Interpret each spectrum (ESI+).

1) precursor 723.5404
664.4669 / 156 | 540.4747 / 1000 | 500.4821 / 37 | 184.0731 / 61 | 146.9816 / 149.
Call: Tentatively the lipid SM 34:2;O2 (C39H77N2O6P, [M+Na]+). RT = 1972 s.
Peak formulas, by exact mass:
- 146.9816: C2H5NaO4P+
- 664.4669: C36H68NNaO6P+

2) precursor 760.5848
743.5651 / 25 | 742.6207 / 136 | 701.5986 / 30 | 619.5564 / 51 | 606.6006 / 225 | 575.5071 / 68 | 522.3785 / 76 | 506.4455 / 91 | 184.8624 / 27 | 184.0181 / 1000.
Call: Composition C42H83NO8P+; not identified further. This scan alone may not settle the call. Some main peaks are unassigned, so the spectrum may be mixed. RT = 2013 s

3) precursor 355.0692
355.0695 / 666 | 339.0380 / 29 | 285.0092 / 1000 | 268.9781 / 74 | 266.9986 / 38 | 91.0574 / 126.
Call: Reads as siloxane background ion. RT = 2183 s

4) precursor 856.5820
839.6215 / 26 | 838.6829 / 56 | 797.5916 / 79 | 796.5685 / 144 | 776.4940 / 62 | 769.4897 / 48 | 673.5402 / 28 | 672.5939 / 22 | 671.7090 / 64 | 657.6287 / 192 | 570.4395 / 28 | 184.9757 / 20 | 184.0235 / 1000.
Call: Tentatively the lipid PC 42:9 (C50H82NO8P, [M+H]+). RT = 2185 s.
Peak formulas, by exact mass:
- 184.0235: C7H6NO5+

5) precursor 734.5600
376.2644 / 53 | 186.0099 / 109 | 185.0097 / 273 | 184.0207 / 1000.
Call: Tentative formulas, best first: C40H82NO6P2+ 0.43. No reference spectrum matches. RT = 2215 s

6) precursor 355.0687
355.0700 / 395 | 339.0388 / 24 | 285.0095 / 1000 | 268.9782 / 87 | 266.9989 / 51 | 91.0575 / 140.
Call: Reads as siloxane background ion. RT = 2315 s

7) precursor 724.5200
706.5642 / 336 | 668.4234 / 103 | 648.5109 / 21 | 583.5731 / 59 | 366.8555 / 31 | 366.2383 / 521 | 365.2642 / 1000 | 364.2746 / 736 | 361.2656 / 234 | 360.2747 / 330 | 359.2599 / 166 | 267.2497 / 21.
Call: Tentative formulas, best first: C39H76NNaO7P+ 0.08. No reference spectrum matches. RT = 2341 s

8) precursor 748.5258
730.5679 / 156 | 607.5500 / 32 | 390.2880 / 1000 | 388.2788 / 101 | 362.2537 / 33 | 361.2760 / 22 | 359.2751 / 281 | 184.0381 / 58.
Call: Best ion formula, uncertain: C43H75NO7P+. Class: Glycerophospholipids. This scan alone may not settle the call. RT = 2345 s

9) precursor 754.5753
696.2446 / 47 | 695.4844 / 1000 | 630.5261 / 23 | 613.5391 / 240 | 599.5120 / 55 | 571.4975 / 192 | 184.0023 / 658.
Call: Tentative formulas, best first: C43H81NO7P+ 0.17. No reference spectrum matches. RT = 2363 s

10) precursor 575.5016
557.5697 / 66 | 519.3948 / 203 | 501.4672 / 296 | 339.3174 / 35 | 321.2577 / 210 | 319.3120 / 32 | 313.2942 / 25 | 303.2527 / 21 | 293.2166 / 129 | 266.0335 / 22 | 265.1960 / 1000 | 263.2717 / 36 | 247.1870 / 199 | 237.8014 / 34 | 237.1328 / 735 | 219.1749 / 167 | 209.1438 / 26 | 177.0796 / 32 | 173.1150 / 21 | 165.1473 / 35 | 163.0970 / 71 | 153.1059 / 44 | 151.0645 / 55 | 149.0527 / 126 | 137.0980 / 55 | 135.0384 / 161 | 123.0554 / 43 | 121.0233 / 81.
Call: Best ion formula, uncertain: C37H67O4+. RT = 2364 s

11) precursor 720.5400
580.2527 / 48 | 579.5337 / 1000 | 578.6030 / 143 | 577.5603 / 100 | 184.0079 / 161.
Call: Tentative formulas, best first: C42H74NO8+ 0.61. If right, neutral C42H73NO8, [M+H]+. Assuming C42H74NO8+: assigned ions: 579.5337 C37H71O4+, 184.0079 C3H6NO8+. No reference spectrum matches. RT = 2681 s

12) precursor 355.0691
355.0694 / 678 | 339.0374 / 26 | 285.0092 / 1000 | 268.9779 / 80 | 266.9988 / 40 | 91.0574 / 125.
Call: Reads as siloxane background ion. RT = 2777 s

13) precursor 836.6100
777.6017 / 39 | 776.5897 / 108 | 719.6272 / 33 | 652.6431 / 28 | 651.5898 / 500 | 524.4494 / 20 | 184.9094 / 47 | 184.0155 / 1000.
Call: Best ion formula, uncertain: C48H87NO8P+. This scan alone may not settle the call. RT = 2789 s.
Peak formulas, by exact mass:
- 184.0155: C7H7NO3P+
- 651.5898: C41H79O5+

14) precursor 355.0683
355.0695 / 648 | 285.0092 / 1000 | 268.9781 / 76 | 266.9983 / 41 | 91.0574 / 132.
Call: Reads as siloxane background ion. This scan alone may not settle the call. RT = 2837 s

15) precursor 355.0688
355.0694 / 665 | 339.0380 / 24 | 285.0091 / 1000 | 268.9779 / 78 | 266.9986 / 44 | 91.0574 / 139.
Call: Reads as siloxane background ion. RT = 2898 s

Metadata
Species: Homo sapiens
Mass spectrometer: LTQ Orbitrap Velos
Preparation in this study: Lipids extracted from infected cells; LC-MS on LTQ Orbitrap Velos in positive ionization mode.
Sample: treatment: icSARS-CoV delta ORF6 mutant infection; material: cells; dose: MOI 5; method: lipidomics, positive ionization, LTQ Orbitrap Velos; strain: 2B4; time: 12 h post-infection
Study: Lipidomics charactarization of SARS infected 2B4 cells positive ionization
Tags: proteomics
Accession: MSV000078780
